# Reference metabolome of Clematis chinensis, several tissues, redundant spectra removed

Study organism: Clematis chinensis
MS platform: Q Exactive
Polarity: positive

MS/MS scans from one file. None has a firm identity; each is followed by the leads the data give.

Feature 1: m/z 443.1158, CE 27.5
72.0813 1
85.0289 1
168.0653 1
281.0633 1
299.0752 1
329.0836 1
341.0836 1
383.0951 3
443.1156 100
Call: Likely formula C17H24O12 ([M+Na]+, ion C17H24NaO12+). Class: Carboxylic acids and derivatives. Estimated probability 0.81.
Candidates for C17H24O12 [M+Na]+, with the chance of each: hexamethyl pentane-1,2,2,3,4,5-hexacarboxylate, COC(=O)CC(C(=O)OC)C(C(=O)OC)C(CC(=O)OC)(C(=O)OC)C(=O)OC 0.13; CC(=O)OCC(OC(C)=O)C1OC(O)C(OC(C)=O)C(OC(C)=O)C1OC(C)=O 0.12; methyl (2S,3S,4R,5R)-2,3,4,5,6-pentaacetyloxyhexanoate, COC(=O)C(OC(C)=O)C(OC(C)=O)C(OC(C)=O)C(COC(C)=O)OC(C)=O 0.10; 2,3,4,5,5-pentaacetyloxypentyl acetate, CC(=O)OCC(OC(C)=O)C(OC(C)=O)C(OC(C)=O)C(OC(C)=O)OC(C)=O 0.08; CC(=O)OC(C=O)C(OC(C)=O)C(OC(C)=O)C(OC(C)=O)C(CO)OC(C)=O 0.05; something else 0.52
Peaks: m/z 85.0289 C4H5O2+; m/z 281.0633 C11H14NaO7+; m/z 329.0836 C12H18NaO9+; m/z 341.0836 C13H18NaO9+; m/z 383.0951 C15H20NaO10+; m/z 443.1156 C17H24NaO12+ precursor

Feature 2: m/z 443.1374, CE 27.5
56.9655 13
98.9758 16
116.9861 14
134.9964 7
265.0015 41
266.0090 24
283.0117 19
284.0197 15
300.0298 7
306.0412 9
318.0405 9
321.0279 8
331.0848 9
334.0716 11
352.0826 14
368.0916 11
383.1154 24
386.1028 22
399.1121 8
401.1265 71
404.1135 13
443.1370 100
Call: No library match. Tentative formulas, best first: C20H27O9S+ (score 0.27, explains 86%). Precursor loses C2H2O to 401.1265.

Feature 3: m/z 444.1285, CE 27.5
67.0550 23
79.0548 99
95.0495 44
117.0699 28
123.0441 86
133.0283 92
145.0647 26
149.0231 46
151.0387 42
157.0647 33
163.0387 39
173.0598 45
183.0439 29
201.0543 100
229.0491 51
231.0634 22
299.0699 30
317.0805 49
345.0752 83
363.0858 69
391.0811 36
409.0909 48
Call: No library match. Tentative formulas, best first: C22H22NO9+ (score 0.84, explains 100%). Assuming C22H22NO9+: main product ions: 409.0909 C22H17O8+, 391.0811 C22H15O7+, 363.0858 C21H15O6+, 345.0752 C21H13O5+, 317.0805 C20H13O4+, 299.0699 C20H11O3+, 229.0491 C13H9O4+, 201.0543 C12H9O3+, 183.0439 C12H7O2+, 173.0598 C11H9O2+, 163.0387 C9H7O3+, 157.0647 C11H9O+, 151.0387 C8H7O3+, 149.0231 C8H5O3+, 145.0647 C10H9O+, 133.0283 C8H5O2+, 123.0441 C7H7O2+, 117.0699 C9H9+, 95.0495 C6H7O+, 79.0548 C6H7+, 67.0550 C5H7+. Precursor loses H2O + NH3 to 409.0909.

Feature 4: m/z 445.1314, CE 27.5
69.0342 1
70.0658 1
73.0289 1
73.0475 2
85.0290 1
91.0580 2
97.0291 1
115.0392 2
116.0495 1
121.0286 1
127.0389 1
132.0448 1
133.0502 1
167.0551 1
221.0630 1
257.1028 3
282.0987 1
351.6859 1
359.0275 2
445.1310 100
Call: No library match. No confident formula. By mass alone: 116.0495 C8H6N+, 115.0392 C5H7O3+, 97.0291 C5H5O2+, 85.0290 C4H5O2+, 73.0289 C3H5O2+, 70.0658 C4H8N+, 69.0342 C4H5O+. Possible markers: 70.0658 (proline immonium).

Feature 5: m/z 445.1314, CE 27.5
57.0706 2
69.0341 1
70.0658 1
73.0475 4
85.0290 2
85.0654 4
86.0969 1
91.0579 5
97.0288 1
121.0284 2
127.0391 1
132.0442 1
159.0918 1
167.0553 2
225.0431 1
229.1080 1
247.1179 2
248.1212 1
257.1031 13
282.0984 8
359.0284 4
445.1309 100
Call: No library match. No confident formula. By mass alone: 159.0918 C10H11N2+, 127.0391 C6H7O3+, 97.0288 C5H5O2+, 86.0969 C5H12N+, 85.0654 C5H9O+, 85.0290 C4H5O2+, 70.0658 C4H8N+, 69.0341 C4H5O+, 57.0706 C4H9+.

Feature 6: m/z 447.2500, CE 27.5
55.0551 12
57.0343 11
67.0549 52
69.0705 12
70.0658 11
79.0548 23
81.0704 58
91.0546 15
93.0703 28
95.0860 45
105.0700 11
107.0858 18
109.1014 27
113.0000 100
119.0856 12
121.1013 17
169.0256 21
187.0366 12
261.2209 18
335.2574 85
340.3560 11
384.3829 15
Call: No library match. No confident formula. By mass alone: 121.1013 C9H13+, 119.0856 C9H11+, 109.1014 C8H13+, 107.0858 C8H11+, 105.0700 C8H9+, 95.0860 C7H11+, 93.0703 C7H9+, 91.0546 C7H7+, 81.0704 C6H9+, 79.0548 C6H7+, 70.0658 C4H8N+, 69.0705 C5H9+, 67.0549 C5H7+, 57.0343 C3H5O+. Possible markers: 91.0546 (benzyl or tropylium).

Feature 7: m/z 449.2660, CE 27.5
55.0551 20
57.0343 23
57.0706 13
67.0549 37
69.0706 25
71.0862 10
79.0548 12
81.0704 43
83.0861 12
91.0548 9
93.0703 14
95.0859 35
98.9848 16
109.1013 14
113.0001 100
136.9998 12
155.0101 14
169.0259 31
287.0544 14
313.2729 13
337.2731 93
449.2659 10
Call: [M+H]+ of C22H41O7P; a weak lead is CCCCCC=CCC=CCCCCCCCC(=O)OCC(O)COP(=O)(O)OC or something close to it. Estimated probability 0.51.
Candidates for C22H41O7P [M+H]+, with the chance of each: CCCCCC=CCC=CCCCCCCCC(=O)OCC(O)COP(=O)(O)OC 0.51; CCCCCC=CCC=CCCCCCCCC(=O)OC(CO)COP(=O)(O)OC (in silico) 0.04; something else 0.45
Peaks: m/z 55.0551 C4H7+; m/z 57.0343 C3H5O+; m/z 57.0706 C4H9+; m/z 67.0549 C5H7+; m/z 69.0706 C5H9+; m/z 71.0862 C5H11+; m/z 79.0548 C6H7+; m/z 81.0704 C6H9+; m/z 83.0861 C6H11+; m/z 91.0548 C7H7+; m/z 93.0703 C7H9+; m/z 95.0859 C7H11+; m/z 98.9848 H4O4P+; m/z 109.1013 C8H13+; m/z 113.0001 CH6O4P+; m/z 136.9998 C3H6O4P+; m/z 155.0101 C3H8O5P+; m/z 169.0259 C4H10O5P+; m/z 313.2729 C19H37O3+; m/z 337.2731 C21H37O3+; m/z 449.2659 C22H42O7P+ precursor

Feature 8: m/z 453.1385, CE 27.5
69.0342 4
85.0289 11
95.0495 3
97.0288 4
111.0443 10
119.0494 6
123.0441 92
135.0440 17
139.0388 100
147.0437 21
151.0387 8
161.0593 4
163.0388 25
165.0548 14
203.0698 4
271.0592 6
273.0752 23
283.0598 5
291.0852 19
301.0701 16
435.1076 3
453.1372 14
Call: [M+H]+ of C21H24O11; a weak lead is Catechin 7-O-glucopyranoside, OCC1OC(Oc2cc(O)c3c(c2)OC(c2ccc(O)c(O)c2)C(O)C3)C(O)C(O)C1O or something close to it. Class: Flavonoids. Estimated probability 0.52.
Candidates for C21H24O11 [M+H]+, with the chance of each: Catechin 7-O-glucopyranoside, OCC1OC(Oc2cc(O)c3c(c2)OC(c2ccc(O)c(O)c2)C(O)C3)C(O)C(O)C1O 0.09; Catechin-5-O-glucoside, OCC1OC(Oc2cc(O)cc3c2CC(O)C(c2ccc(O)c(O)c2)O3)C(O)C(O)C1O 0.05; something else 0.86
Peaks: m/z 69.0342 C4H5O+; m/z 85.0289 C4H5O2+; m/z 111.0443 C6H7O2+; m/z 119.0494 C8H7O+; m/z 123.0441 C7H7O2+; m/z 135.0440 C8H7O2+; m/z 139.0388 C7H7O3+; m/z 147.0437 C9H7O2+; m/z 151.0387 C8H7O3+; m/z 163.0388 C9H7O3+; m/z 165.0548 C9H9O3+; m/z 271.0592 C15H11O5+; m/z 273.0752 C15H13O5+; m/z 301.0701 C16H13O6+; m/z 453.1372 C21H25O11+ precursor

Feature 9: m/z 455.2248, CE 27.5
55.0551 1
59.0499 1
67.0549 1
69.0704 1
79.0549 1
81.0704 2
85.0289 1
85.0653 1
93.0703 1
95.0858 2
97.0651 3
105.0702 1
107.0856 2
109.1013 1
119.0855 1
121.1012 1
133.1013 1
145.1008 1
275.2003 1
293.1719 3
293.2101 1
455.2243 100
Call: Ion formula probably C21H36NaO9+. Estimated probability 0.57.
Peaks: m/z 55.0551 C4H7+; m/z 59.0499 C3H7O+; m/z 67.0549 C5H7+; m/z 69.0704 C5H9+; m/z 79.0549 C6H7+; m/z 81.0704 C6H9+; m/z 85.0289 C4H5O2+; m/z 85.0653 C5H9O+; m/z 93.0703 C7H9+; m/z 95.0858 C7H11+; m/z 97.0651 C6H9O+; m/z 105.0702 C8H9+; m/z 107.0856 C8H11+; m/z 109.1013 C8H13+; m/z 119.0855 C9H11+; m/z 121.1012 C9H13+; m/z 133.1013 C10H13+; m/z 145.1008 C11H13+; m/z 275.2003 C18H27O2+; m/z 293.1719 C15H26NaO4+; m/z 455.2243 C21H36NaO9+ precursor

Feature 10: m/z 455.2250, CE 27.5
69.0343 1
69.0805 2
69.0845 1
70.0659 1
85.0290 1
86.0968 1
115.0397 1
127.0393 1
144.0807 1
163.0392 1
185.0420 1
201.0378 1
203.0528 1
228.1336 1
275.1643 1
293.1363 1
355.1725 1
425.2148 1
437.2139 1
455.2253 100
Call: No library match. No confident formula. Precursor loses H2O to 437.2139, CH2O to 425.2148. By mass alone: 144.0807 C10H10N+, 127.0393 C6H7O3+, 115.0397 C5H7O3+, 86.0968 C5H12N+, 85.0290 C4H5O2+, 70.0659 C4H8N+, 69.0343 C4H5O+. Possible markers: 86.0968 (leucine or isoleucine immonium), 70.0659 (proline immonium).

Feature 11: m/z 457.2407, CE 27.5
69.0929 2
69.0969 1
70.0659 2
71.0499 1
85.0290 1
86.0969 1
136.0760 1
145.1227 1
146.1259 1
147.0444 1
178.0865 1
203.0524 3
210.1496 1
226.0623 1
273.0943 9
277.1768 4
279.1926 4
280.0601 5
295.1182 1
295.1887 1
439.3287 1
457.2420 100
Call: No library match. No confident formula. Precursor loses C6H12O6 to 277.1768. By mass alone: 145.1227 C8H17O2+, 136.0760 C8H10NO+, 86.0969 C5H12N+, 85.0290 C4H5O2+, 71.0499 C4H7O+, 70.0659 C4H8N+. Possible markers: 70.0659 (proline immonium).

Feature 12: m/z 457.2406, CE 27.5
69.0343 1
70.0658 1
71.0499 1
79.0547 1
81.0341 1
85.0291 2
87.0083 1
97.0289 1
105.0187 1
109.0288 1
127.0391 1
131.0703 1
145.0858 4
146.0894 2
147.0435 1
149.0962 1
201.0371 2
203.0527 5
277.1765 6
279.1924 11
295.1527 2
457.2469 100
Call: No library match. No confident formula. Precursor loses C6H12O6 to 277.1765. By mass alone: 149.0962 C10H13O+, 131.0703 C6H11O3+, 127.0391 C6H7O3+, 109.0288 C6H5O2+, 105.0187 C3H5O4+, 97.0289 C5H5O2+, 87.0083 C3H3O3+, 85.0291 C4H5O2+, 81.0341 C5H5O+, 79.0547 C6H7+, 71.0499 C4H7O+, 70.0658 C4H8N+, 69.0343 C4H5O+.

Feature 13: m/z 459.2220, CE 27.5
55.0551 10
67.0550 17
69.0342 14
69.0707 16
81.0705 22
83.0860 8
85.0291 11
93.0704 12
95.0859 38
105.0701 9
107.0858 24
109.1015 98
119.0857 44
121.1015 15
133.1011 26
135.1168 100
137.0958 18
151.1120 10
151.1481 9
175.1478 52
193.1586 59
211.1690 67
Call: [M+H]+ of C22H34O10; a weak lead is CC1=CC(=O)CC(C)(C)C1CCC(C)OC1OC(COC(=O)CC(=O)O)C(O)C(O)C1O or something close to it. Class: Fatty Acyls. Estimated probability 0.68.
Candidates for C22H34O10 [M+H]+, with the chance of each: CC1=CC(=O)CC(C)(C)C1CCC(C)OC1OC(COC(=O)CC(=O)O)C(O)C(O)C1O 0.68; something else 0.32
Peaks: m/z 55.0551 C4H7+; m/z 67.0550 C5H7+; m/z 69.0342 C4H5O+; m/z 69.0707 C5H9+; m/z 81.0705 C6H9+; m/z 83.0860 C6H11+; m/z 85.0291 C4H5O2+; m/z 93.0704 C7H9+; m/z 95.0859 C7H11+; m/z 105.0701 C8H9+; m/z 107.0858 C8H11+; m/z 109.1015 C8H13+; m/z 119.0857 C9H11+; m/z 121.1015 C9H13+; m/z 133.1011 C10H13+; m/z 135.1168 C10H15+; m/z 137.0958 C9H13O+; m/z 151.1120 C10H15O+; m/z 151.1481 C11H19+; m/z 175.1478 C13H19+; m/z 193.1586 C13H21O+; m/z 211.1690 C13H23O2+

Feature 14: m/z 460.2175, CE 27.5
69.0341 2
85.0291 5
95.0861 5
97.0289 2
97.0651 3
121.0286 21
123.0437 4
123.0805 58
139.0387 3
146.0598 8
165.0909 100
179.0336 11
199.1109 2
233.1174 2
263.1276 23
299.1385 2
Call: Ion formula probably C21H34NO10+. Estimated probability 0.66.
Peaks: m/z 85.0291 C4H5O2+; m/z 95.0861 C7H11+; m/z 121.0286 C7H5O2+; m/z 123.0437 C7H7O2+; m/z 123.0805 C8H11O+; m/z 165.0909 C10H13O2+; m/z 179.0336 C9H7O4+; m/z 263.1276 C15H19O4+

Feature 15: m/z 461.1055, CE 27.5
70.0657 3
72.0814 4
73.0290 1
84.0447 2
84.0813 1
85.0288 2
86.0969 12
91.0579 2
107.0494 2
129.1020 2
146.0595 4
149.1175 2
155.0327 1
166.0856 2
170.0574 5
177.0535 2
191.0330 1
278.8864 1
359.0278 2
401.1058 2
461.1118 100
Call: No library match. No confident formula. By mass alone: 149.1175 C7H17O3+, 107.0494 C7H7O+, 86.0969 C5H12N+, 85.0288 C4H5O2+, 84.0813 C5H10N+, 84.0447 C4H6NO+, 73.0290 C3H5O2+, 72.0814 C4H10N+, 70.0657 C4H8N+. Possible markers: 86.0969 (leucine or isoleucine immonium), 70.0657 (proline immonium).

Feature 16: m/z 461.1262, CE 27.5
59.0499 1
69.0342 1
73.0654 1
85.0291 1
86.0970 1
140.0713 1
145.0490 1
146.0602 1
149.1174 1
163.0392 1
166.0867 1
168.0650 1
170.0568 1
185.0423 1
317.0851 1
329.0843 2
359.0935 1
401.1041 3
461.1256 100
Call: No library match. No confident formula. Precursor loses C5H8O4 to 329.0843. By mass alone: 149.1174 C7H17O3+, 140.0713 C7H10NO2+, 86.0970 C5H12N+, 85.0291 C4H5O2+, 73.0654 C4H9O+, 69.0342 C4H5O+, 59.0499 C3H7O+. Possible markers: 86.0970 (leucine or isoleucine immonium).

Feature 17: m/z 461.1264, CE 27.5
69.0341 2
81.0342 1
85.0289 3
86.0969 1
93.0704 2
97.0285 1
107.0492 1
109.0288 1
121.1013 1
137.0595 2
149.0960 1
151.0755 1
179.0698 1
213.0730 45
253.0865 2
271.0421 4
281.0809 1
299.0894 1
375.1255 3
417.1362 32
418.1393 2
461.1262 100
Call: Ion formula probably C17H26NaO13+. Estimated probability 0.64.
Peaks: m/z 69.0341 C4H5O+; m/z 85.0289 C4H5O2+; m/z 137.0595 C8H9O2+; m/z 213.0730 C8H14NaO5+; m/z 253.0865 C16H13O3+; m/z 271.0421 C9H12NaO8+; m/z 375.1255 C14H24NaO10+; m/z 417.1362 C16H26NaO11+; m/z 461.1262 C17H26NaO13+ precursor

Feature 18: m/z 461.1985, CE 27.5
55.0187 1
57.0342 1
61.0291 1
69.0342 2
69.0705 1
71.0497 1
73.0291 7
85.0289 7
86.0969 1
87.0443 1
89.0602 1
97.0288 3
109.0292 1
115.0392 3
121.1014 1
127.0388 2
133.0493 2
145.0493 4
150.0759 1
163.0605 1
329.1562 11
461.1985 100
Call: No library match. Tentative formulas, best first: C16H33N2O13+ (score 0.25, explains 100%); C25H33O6S+ (score 0.23, explains 94%); C19H34NaO11+ (score 0.15, explains 94%). Precursor loses C5H8O4 to 329.1562. By mass alone: 121.1014 C9H13+, 115.0392 C5H7O3+, 109.0292 C6H5O2+, 97.0288 C5H5O2+, 89.0602 C4H9O2+, 87.0443 C4H7O2+, 86.0969 C5H12N+, 85.0289 C4H5O2+, 73.0291 C3H5O2+, 71.0497 C4H7O+, 69.0705 C5H9+, 69.0342 C4H5O+, 61.0291 C2H5O2+, 57.0342 C3H5O+, 55.0187 C3H3O+.

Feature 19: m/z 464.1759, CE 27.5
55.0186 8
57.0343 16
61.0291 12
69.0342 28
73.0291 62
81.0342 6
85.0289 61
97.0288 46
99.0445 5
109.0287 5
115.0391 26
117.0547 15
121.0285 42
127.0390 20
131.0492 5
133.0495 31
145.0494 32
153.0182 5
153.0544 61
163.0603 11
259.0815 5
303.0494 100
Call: Ion formula C19H30NO12+; adduct and structure open. Class: Organooxygen compounds. Estimated probability 1.00.
Peaks: m/z 55.0186 C3H3O+; m/z 57.0343 C3H5O+; m/z 61.0291 C2H5O2+; m/z 69.0342 C4H5O+; m/z 73.0291 C3H5O2+; m/z 81.0342 C5H5O+; m/z 85.0289 C4H5O2+; m/z 97.0288 C5H5O2+; m/z 99.0445 C5H7O2+; m/z 109.0287 C6H5O2+; m/z 115.0391 C5H7O3+; m/z 117.0547 C5H9O3+; m/z 121.0285 C7H5O2+; m/z 127.0390 C6H7O3+; m/z 131.0492 C9H7O+; m/z 133.0495 C5H9O4+; m/z 145.0494 C6H9O4+; m/z 153.0182 C7H5O4+; m/z 153.0544 C8H9O3+; m/z 163.0603 C6H11O5+; m/z 259.0815 C11H15O7+

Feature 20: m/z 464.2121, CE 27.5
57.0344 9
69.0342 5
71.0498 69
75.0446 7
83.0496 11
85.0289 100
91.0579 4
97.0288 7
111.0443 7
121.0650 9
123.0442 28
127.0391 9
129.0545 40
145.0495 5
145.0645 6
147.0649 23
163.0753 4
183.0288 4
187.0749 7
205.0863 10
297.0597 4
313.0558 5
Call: [M+NH4]+ of C20H30O11; a weak lead is CC1OC(OCC2OC(OCCc3ccc(O)cc3)C(O)C(O)C2O)C(O)C(O)C1O or something close to it. Estimated probability 0.51.
Candidates for C20H30O11 [M+NH4]+, with the chance of each: crosatoside B, CC1OC(OC2C(OCCc3ccc(O)cc3)OC(CO)C(O)C2O)C(O)C(O)C1O 0.08; CC1OC(OCC2OC(Oc3ccc(CCO)cc3)C(O)C(O)C2O)C(O)C(O)C1O 0.07; CC1OC(OCC2OC(OCCc3ccc(O)cc3)C(O)C(O)C2O)C(O)C(O)C1O 0.05; something else 0.80
Peaks: m/z 57.0344 C3H5O+; m/z 69.0342 C4H5O+; m/z 71.0498 C4H7O+; m/z 75.0446 C3H7O2+; m/z 83.0496 C5H7O+; m/z 85.0289 C4H5O2+; m/z 97.0288 C5H5O2+; m/z 111.0443 C6H7O2+; m/z 121.0650 C8H9O+; m/z 123.0442 C7H7O2+; m/z 127.0391 C6H7O3+; m/z 129.0545 C6H9O3+; m/z 145.0495 C6H9O4+; m/z 145.0645 C10H9O+; m/z 147.0649 C6H11O4+; m/z 187.0749 C12H11O2+; m/z 205.0863 C12H13O3+

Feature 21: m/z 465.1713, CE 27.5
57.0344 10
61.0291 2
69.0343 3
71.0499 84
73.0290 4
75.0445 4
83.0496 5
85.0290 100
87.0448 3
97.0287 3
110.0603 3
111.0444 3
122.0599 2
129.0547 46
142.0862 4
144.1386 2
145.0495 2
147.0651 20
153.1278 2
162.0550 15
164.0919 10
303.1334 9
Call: Likely formula C18H25NO12 ([M+NH4]+, ion C18H29N2O12+). Estimated probability 0.98.
Candidates for C18H25NO12 [M+NH4]+, with the chance of each: CC1OC(OC2C(Oc3ccc([N+](=O)[O-])cc3)OC(CO)C(O)C2O)C(O)C(O)C1O 0.21; CC1OC(OC2C(O)C(CO)OC(Oc3ccc([N+](=O)[O-])cc3)C2O)C(O)C(O)C1O 0.04; something else 0.75
Peaks: m/z 57.0344 C3H5O+; m/z 71.0499 C4H7O+; m/z 83.0496 C5H7O+; m/z 85.0290 C4H5O2+; m/z 129.0547 C6H9O3+; m/z 142.0862 C7H12NO2+; m/z 147.0651 C6H11O4+; m/z 162.0550 C9H8NO2+; m/z 164.0919 C6H14NO4+; m/z 303.1334 C16H19N2O4+

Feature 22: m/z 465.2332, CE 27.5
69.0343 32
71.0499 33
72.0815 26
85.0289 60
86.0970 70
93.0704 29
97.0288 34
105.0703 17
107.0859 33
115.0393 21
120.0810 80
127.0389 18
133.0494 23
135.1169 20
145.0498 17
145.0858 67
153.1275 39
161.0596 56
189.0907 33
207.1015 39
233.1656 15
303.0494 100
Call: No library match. No confident formula. By mass alone: 153.1275 C10H17O+, 145.0498 C6H9O4+, 135.1169 C10H15+, 120.0810 C8H10N+, 115.0393 C5H7O3+, 107.0859 C8H11+, 105.0703 C8H9+, 97.0288 C5H5O2+, 93.0704 C7H9+, 86.0970 C5H12N+, 85.0289 C4H5O2+, 72.0815 C4H10N+, 71.0499 C4H7O+, 69.0343 C4H5O+. Possible markers: 120.0810 (phenylalanine immonium), 86.0970 (leucine or isoleucine immonium).
